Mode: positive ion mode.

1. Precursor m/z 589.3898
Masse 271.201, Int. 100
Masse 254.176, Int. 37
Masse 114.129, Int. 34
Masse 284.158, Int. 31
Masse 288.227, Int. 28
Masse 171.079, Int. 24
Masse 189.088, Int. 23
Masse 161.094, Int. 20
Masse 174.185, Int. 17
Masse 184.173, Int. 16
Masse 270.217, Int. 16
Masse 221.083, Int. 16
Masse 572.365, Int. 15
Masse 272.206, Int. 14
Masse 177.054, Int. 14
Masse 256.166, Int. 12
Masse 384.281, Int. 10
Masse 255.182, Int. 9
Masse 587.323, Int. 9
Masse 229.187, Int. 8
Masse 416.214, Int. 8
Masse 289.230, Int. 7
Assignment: Ion C27H53N6O8+, likely [M+H]+ of C27H52N6O8; structure open. A better scan would help confirm this. Observed at 4.2 min.
Peaks:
  114.129 C7H16N+
  171.079 C10H9N3+•
  174.185 C10H24NO+
  177.054 C10H9O3+
  221.083 C13H9N4+
  254.176 C14H24NO3+
  256.166 C12H22N3O3+
  271.201 C14H27N2O3+
  384.281 C15H38N5O6+
  416.214 C17H30N5O7+
  572.365 C27H50N5O8+

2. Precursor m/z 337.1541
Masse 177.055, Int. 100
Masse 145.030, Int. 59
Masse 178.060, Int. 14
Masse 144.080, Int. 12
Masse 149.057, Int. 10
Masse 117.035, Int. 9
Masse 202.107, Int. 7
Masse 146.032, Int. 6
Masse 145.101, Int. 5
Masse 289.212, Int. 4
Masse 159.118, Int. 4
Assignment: Ion formula probably C20H21N2O3+. A better scan would help confirm this. Observed at 4.4 min.
Structure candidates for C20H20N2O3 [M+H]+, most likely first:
  0.24 COc1cc(C=CC(=O)NCCc2c[nH]c3ccccc23)ccc1O
  0.06 COc1ccc(C=CC(=O)NCCc2c[nH]c3ccccc23)cc1O
  0.03 COc1cc(C=CC(=O)NCCc2cc3ccccc3[nH]2)ccc1O
  0.67 none of these
Peaks:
  145.101 C11H13+
  177.055 C10H9O3+

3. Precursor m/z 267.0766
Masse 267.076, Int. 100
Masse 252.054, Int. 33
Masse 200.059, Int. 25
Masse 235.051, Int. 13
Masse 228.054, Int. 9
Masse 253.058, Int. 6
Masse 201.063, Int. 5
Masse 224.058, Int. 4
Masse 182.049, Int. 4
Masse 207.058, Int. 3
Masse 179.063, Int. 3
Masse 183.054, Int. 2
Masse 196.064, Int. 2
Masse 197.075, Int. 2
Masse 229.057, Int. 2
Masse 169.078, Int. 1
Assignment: Ion C15H11N2O3+, likely [M+H]+ of C15H10N2O3; structure open. Class: Indolonaphthyridine alkaloids. Observed at 4.4 min.
Structure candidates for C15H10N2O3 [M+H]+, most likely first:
  0.12 Nigakinone, COc1c(O)c(=O)n2c3ccccc3c3ccnc1c32
  0.09 COc1c(O)n2c3ccccc3c3ccnc(c1=O)c32
  0.79 none of these
Peaks:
  182.049 C11H6N2O+•
  200.059 C11H8N2O2+•
  224.058 C13H8N2O2+•
  228.054 C12H8N2O3+•
  252.054 C14H8N2O3+•
  267.076 precursor

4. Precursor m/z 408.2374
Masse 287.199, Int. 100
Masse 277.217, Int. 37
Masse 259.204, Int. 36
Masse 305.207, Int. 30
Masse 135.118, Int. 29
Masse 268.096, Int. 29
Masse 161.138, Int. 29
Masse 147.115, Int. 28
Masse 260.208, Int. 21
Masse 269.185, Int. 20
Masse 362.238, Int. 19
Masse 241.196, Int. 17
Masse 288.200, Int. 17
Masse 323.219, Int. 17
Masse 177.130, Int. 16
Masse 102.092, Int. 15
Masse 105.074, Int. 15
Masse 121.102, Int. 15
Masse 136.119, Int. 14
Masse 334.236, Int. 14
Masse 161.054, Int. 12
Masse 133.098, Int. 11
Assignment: Ion formula C22H34NO6+; adduct and structure open. Observed at 4.4 min.

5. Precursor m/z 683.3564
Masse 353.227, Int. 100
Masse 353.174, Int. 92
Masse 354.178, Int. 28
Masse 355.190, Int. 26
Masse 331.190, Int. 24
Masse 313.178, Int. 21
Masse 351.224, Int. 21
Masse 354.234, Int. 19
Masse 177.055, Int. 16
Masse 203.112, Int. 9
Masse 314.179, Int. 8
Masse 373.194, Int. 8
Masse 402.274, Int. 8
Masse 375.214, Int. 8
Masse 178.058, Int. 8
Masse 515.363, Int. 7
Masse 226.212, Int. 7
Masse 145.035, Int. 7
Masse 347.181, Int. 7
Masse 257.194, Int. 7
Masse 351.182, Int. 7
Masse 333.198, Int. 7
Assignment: Ion formula probably C40H52NaO8+. Observed at 4.6 min.
Peaks:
  177.055 C10H9O3+
  313.178 C18H26NaO3+
  347.181 C27H23+
  351.182 C19H27O6+
  353.227 C27H29+
  375.214 C20H32NaO5+

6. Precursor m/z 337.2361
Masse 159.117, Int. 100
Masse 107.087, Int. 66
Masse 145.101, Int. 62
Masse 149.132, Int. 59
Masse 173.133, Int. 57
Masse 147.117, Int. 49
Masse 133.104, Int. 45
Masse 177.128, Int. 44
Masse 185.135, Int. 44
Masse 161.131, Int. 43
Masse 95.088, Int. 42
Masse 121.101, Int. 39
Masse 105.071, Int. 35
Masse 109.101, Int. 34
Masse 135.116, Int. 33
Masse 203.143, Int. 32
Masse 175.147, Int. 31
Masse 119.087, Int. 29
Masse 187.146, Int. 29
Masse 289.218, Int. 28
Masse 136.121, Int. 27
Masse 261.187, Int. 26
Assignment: Ion formula C20H33O4+; adduct and structure open. Observed at 4.7 min.

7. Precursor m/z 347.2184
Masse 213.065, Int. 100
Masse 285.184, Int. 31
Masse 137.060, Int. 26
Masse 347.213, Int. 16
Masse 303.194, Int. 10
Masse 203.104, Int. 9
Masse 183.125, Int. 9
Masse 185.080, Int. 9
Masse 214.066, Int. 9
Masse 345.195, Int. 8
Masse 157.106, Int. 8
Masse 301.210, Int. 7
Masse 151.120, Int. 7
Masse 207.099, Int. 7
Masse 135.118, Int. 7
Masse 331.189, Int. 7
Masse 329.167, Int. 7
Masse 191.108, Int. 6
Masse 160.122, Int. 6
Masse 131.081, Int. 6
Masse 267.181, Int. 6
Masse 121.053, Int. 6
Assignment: Ion formula C19H32NaO4+; adduct and structure open. Another ion of the same compound would help confirm this. Much of the strong signal is not assigned to this ion. Observed at 4.7 min.

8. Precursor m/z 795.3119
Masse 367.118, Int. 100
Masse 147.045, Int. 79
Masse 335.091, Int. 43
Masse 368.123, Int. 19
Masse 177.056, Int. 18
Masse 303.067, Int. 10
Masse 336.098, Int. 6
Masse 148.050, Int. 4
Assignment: Ion formula probably C44H47N2O12+. Observed at 4.8 min.
Peaks:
  147.045 C9H7O2+
  335.091 C20H15O5+
  367.118 C21H19O6+

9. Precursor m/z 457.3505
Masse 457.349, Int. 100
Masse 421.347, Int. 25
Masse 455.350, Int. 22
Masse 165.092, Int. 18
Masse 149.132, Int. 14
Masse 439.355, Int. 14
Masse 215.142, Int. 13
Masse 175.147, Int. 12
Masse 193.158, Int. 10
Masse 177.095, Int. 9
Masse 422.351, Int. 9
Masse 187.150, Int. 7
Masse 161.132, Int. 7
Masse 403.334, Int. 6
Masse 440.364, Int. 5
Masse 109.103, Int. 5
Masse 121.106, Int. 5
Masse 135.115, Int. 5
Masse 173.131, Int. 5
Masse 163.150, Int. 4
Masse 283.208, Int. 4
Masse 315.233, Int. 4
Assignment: By mass alone: 161.132 C12H17+, 149.132 C11H17+. Observed at 7.4 min.

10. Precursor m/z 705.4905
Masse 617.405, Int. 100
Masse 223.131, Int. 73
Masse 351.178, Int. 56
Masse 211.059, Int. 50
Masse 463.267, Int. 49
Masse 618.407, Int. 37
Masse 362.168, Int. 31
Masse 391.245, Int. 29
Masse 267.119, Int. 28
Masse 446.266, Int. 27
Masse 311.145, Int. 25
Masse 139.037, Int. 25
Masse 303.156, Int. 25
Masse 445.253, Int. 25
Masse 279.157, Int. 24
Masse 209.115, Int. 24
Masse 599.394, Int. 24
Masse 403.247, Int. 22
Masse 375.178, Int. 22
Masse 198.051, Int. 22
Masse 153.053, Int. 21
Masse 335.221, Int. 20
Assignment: Unassigned. Observed at 8.2 min.

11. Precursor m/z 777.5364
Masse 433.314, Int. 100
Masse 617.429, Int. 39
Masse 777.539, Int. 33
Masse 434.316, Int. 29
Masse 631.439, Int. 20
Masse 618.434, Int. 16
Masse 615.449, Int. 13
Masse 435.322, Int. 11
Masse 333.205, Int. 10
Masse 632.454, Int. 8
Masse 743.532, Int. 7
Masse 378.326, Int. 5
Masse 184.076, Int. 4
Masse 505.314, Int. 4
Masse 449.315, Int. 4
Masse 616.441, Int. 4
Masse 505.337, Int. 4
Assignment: Tentatively the lipid PS 34:2 (C40H74NO10P, [M+NH4]+). Observed at 9.3 min.
Peaks:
  184.076 C12H10NO+
  333.205 C20H29O4+
  433.314 C23H45O7+
  449.315 C22H46N2O5P+
  777.539 precursor

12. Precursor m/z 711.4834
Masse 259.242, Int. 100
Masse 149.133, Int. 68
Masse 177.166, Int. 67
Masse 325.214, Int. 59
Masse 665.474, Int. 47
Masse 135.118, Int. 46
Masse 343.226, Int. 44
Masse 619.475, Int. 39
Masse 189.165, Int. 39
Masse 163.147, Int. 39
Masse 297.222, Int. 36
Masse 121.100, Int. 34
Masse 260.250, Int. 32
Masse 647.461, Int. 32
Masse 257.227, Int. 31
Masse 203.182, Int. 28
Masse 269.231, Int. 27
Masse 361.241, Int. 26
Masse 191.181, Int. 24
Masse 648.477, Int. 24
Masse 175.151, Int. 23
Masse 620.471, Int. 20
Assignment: By mass alone: 149.133 C11H17+, 135.118 C10H15+. Observed at 9.4 min.

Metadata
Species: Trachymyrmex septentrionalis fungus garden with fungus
Instrument: maXis
Method: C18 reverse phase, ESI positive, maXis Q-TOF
Material: fungus garden
Strain: JKS1884
Extract: dichloromethane-methanol 2:1
Dataset: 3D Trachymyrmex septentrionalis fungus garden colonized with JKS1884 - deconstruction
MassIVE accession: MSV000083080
